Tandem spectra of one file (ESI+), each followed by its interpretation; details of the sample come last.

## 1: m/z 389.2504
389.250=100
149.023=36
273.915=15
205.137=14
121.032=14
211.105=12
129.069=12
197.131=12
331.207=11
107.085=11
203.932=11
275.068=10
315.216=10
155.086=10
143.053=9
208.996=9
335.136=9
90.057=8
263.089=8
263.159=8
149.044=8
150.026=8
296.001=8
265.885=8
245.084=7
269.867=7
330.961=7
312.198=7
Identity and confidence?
By mass alone: 155.086 C12H11+, 129.069 C10H9+, 107.085 C8H11+. Formula: undetermined. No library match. Retention 264 s.

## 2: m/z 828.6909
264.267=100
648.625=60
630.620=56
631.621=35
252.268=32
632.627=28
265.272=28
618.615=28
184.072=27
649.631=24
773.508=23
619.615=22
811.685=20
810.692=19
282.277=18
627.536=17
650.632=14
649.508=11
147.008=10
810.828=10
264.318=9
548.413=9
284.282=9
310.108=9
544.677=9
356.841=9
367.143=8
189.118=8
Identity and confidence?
C48H94NO9+; most likely C48H93NO9 as [M+H]+. No structure assigned. Retention 503 s.
Fragment ions: 184.072 C9H12O4+• | 252.268 C17H34N+ | 264.267 C18H34N+ | 548.413 C29H58NO8+ | 618.615 C41H80NO2+ | 619.615 C45H79+ | 630.620 C42H80NO2+ | 631.621 C46H79+ | 632.627 C46H80+• | 648.625 C42H82NO3+ | 650.632 C46H82O+•
Ranked candidates for C48H93NO9 [M+H]+: 7% CCCCCCCCCCCCCC=CC(O)C(COC1OC(CO)C(O)C(O)C1O)NC(=O)OCCCCCCCCCCCCCCCCCCCCCCC | 93% something else

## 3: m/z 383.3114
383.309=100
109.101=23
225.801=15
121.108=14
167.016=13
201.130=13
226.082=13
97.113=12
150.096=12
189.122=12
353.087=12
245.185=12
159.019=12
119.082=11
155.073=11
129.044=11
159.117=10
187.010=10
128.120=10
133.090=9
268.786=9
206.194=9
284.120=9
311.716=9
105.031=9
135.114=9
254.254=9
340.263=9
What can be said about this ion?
By mass alone: 159.117 C12H15+, 109.101 C8H13+. Formula: undetermined. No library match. Retention 547 s.

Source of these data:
Sample origin: Mus musculus
Acquired on: maXis
Health: healthy
Genotype: germ free
Method: extraction methanol-water (1:1); C18 positive ESI
Sex: female
Extract: methanol-water (1:1)
Data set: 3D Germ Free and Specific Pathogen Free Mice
Keywords: mouse
Repository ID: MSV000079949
